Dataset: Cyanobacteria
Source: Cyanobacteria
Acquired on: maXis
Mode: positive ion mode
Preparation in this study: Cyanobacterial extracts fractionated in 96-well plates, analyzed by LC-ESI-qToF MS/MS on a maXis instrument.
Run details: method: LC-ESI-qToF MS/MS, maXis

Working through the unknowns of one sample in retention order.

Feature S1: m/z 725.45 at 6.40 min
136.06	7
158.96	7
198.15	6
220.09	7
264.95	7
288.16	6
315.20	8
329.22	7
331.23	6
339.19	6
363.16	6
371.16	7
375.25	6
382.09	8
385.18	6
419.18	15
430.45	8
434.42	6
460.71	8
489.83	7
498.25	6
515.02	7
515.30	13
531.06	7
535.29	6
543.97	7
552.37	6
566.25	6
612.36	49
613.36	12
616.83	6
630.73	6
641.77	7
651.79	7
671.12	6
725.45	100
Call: Ion C38H62N4NaO8+, likely [M+Na]+ of C38H62N4O8; structure open. This scan alone may not settle the call. (p = 0.72)

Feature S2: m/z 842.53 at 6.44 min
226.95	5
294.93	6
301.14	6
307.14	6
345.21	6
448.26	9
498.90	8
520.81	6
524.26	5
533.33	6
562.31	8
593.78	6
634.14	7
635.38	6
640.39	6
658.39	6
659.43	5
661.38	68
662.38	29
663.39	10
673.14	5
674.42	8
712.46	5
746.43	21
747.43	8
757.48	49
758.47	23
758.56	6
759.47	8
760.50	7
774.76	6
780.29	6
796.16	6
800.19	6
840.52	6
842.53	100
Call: Tentatively CCC=C(C)C1OC(=O)C(C)N(C)C(=O)C(C(C)C)NC(=O)CN(C)C(=O)C(CC(C)C)N(C)C(=O)C(C(C)C)NC(=O)C(C(C)C)OC(=O)C(C)=CCC(O)C1C or a related isomer (C43H73N5O10, [M+Na]+). Likely class: Peptidomimetics. This scan alone may not settle the call. (p = 0.51).
Possible structures for C43H73N5O10 [M+Na]+ (probability): CCC=C(C)C1OC(=O)C(C)N(C)C(=O)C(C(C)C)NC(=O)CN(C)C(=O)C(CC(C)C)N(C)C(=O)C(C(C)C)NC(=O)C(C(C)C)OC(=O)C(C)=CCC(O)C1C, p=0.31 | Aurilide C, CCC=C(C)C1OC(=O)C(C)N(C)C(=O)C(C(C)C)N=C(O)CN(C)C(=O)C(C(C)CC)N(C)C(=O)C(C(C)C)N=C(O)C(C(C)C)OC(=O)C(C)=CCC(O)C1C, p=0.17 | other, p=0.52

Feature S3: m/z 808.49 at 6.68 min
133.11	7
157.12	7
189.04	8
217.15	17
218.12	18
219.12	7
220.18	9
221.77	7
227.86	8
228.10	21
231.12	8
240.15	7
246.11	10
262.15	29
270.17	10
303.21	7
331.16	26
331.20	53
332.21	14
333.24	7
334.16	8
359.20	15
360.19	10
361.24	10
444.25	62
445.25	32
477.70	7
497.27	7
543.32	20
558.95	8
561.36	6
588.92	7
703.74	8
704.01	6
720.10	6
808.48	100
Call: Ion C44H66N5O9+, likely [M+H]+ of C44H65N5O9; structure open. Likely class: Peptidomimetics. This scan alone may not settle the call. (p = 0.92).
Possible structures for C44H65N5O9 [M+H]+ (probability): Viequeamide b, C#CCCCC1OC(=O)C(C(C)C)NC(=O)C(C)N(C)C(=O)C2CCCN2C(=O)C(Cc2ccccc2)OC(=O)C(C(C)C)N(C)C(=O)C(C(C)C)NC(=O)C1(C)C, p=0.22 | other, p=0.78

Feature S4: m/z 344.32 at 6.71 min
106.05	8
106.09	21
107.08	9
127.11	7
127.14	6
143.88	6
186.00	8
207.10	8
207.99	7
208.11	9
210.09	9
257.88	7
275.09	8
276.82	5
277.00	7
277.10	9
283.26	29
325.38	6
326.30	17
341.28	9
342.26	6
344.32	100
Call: Best ion formula, uncertain: C20H42NO3+.

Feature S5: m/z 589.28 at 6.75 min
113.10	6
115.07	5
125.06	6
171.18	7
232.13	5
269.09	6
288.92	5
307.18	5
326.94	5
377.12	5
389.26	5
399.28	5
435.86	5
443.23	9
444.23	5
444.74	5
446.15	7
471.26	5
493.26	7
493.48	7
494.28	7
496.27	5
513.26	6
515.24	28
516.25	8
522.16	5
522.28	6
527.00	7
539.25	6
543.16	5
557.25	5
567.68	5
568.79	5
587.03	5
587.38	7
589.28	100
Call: Ion C34H38N4NaO4+, likely [M+Na]+ of C34H38N4O4; structure open. Likely class: Tetrapyrroles and derivatives. Another ion of the same compound would help confirm this. (p = 0.80)

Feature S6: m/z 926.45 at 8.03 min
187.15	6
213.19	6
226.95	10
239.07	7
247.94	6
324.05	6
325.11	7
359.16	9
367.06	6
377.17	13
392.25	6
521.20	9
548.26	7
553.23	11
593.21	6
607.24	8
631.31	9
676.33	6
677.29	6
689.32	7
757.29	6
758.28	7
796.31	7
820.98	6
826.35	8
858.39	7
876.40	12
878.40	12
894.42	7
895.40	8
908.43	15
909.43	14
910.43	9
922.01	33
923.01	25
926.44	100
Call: Best ion formula, uncertain: C44H72N5O10S3+. (p = 0.58)

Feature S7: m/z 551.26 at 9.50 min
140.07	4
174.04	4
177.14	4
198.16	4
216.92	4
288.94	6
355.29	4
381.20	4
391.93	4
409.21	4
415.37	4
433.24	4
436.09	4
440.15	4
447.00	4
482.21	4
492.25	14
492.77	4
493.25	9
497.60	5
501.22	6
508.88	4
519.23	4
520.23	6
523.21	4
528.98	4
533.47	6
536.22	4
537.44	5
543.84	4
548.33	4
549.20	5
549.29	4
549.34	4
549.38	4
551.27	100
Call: Best ion formula, uncertain: C30H40NaO8+.
